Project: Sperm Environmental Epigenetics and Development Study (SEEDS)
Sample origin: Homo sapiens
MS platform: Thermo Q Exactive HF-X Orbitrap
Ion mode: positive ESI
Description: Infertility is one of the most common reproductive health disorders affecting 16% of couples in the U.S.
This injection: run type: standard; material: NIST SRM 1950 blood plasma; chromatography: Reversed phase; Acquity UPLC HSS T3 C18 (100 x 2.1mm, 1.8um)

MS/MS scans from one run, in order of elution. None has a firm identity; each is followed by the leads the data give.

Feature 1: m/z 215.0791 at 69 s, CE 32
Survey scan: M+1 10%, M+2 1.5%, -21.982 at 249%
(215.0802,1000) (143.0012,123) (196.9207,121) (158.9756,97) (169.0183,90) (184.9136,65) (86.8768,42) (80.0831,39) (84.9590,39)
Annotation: Composition C10H12N2NaO2+; not identified further. Another ion of the same compound would help confirm this.

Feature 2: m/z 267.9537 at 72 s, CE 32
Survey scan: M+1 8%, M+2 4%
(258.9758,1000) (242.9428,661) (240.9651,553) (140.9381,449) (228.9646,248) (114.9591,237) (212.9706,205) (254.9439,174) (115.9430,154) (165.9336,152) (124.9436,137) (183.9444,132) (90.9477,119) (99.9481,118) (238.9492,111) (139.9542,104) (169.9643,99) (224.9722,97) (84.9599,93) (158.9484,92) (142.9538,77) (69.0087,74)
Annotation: Ion formula probably C7H5NNaO5P2+. Much of the strong signal is not assigned to this ion.

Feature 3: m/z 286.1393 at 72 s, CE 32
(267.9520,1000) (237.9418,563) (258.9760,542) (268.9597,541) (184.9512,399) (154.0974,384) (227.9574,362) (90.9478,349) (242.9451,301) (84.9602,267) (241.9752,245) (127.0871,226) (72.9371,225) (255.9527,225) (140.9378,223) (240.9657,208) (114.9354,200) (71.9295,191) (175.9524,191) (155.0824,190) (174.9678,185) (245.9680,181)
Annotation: Mass differences fit C5H8O4 to 154.0974. By mass alone: 154.0974 C7H12N3O+, 127.0871 C6H11N2O+. The spectrum may be mixed.

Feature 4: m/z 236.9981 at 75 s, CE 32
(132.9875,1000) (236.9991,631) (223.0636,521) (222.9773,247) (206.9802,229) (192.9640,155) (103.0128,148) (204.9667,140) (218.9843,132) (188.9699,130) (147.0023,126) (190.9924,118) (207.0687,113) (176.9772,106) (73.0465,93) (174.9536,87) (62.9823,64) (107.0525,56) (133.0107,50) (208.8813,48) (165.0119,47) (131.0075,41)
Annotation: No annotation. The spectrum may be mixed.

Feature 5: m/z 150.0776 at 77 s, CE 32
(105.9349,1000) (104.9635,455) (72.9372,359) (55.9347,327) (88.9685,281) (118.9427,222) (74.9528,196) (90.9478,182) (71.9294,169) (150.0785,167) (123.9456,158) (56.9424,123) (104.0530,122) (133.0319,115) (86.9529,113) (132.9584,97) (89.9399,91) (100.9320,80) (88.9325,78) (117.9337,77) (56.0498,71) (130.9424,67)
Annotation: Ion formula probably C6H8N5+. May be an in-source fragment. Much of the strong signal is not assigned to this ion. The spectrum may be mixed.

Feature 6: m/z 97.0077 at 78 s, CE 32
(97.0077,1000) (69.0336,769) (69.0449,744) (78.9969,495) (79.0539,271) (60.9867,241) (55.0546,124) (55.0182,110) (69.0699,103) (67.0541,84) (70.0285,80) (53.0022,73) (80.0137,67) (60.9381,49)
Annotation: Mass differences fit H2O to 78.9969, 2 H2O to 60.9867. The spectrum may be mixed.

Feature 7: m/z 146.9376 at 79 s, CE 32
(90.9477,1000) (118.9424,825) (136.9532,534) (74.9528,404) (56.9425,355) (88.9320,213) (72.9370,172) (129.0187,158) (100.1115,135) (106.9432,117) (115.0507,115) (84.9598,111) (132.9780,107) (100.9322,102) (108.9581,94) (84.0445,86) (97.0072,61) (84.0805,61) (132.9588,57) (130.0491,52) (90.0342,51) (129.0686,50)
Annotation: Reads as inorganic or metal-containing ion. The spectrum may be mixed.

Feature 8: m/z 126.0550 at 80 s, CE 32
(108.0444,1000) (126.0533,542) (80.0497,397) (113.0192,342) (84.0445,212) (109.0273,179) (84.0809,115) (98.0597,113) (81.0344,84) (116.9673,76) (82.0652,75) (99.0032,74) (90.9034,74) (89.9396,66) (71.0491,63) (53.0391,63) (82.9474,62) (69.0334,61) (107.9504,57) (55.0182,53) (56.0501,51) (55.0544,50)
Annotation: Mass differences fit H2O to 108.0444, CH2O2 to 80.0497. By mass alone: 108.0444 C6H6NO+, 84.0445 C4H6NO+, 80.0497 C5H6N+. The spectrum may be mixed.

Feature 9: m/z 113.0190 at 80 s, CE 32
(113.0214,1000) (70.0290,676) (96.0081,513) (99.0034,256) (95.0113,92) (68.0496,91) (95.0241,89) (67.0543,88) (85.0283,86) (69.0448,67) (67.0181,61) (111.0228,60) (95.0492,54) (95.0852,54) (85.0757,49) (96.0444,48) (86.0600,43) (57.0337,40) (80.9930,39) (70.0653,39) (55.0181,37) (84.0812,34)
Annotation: No annotation. The spectrum may be mixed.

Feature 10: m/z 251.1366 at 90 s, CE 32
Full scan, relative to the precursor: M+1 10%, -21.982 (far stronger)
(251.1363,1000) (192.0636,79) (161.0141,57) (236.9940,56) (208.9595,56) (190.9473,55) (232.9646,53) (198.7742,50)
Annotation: Mass differences fit C3H9N to 192.0636. Composition C11H20N2NaO3+; not identified further. Another ion of the same compound would help confirm this.

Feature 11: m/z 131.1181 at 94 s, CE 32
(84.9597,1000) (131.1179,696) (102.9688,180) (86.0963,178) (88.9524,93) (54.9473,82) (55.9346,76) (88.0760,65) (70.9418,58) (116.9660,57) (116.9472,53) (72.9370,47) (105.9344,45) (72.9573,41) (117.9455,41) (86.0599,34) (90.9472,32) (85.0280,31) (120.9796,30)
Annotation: Reads as inorganic or metal-containing ion. The spectrum may be mixed.

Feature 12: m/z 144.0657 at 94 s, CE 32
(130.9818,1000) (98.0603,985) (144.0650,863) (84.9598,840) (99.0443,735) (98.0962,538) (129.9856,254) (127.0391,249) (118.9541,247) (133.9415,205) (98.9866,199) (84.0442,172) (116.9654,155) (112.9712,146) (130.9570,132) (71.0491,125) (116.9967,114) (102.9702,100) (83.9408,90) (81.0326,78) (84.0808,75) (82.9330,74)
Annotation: Mass differences fit CH3NO to 99.0443, CH2O2 to 98.0603. Composition C6H10NO3+; not identified further. This scan alone may not settle the call. The spectrum may be mixed.

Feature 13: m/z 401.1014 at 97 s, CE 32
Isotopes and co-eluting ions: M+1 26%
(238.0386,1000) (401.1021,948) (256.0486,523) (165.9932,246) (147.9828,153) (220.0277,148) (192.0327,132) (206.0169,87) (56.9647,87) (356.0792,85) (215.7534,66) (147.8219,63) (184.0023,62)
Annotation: Formula candidates: C16H21N2O8S+ (79% of fragment height). The first would be C16H20N2O8S as [M+H]+.

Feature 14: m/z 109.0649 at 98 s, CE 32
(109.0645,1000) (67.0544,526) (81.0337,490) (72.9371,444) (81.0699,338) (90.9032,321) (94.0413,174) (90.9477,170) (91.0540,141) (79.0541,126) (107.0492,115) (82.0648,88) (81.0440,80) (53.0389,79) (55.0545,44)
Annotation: Mass differences fit CO to 81.0699, C2H4 to 81.0337, C2H2O to 67.0544. Likely formula C7H8O ([M+H]+, ion C7H9O+). The spectrum may be mixed.

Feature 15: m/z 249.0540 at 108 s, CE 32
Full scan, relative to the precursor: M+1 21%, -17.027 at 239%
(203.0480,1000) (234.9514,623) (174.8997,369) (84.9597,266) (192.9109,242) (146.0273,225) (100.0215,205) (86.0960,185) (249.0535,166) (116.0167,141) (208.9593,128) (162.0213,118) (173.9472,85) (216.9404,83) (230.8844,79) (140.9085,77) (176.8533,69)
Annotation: Mass differences fit CH2O2 to 203.0480. Likely formula C8H12N2O5S ([M+H]+, ion C8H13N2O5S+). Class: Carboxylic acids and derivatives. This scan alone may not settle the call.
Possible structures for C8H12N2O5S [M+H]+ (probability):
- CC1(C(=O)O)NC(C(=O)NCC(=O)O)CS1 (in silico) 0.10
- O=C(O)CNC(=O)C1CSCC(C(=O)O)N1 (in silico) 0.08
- other 0.82
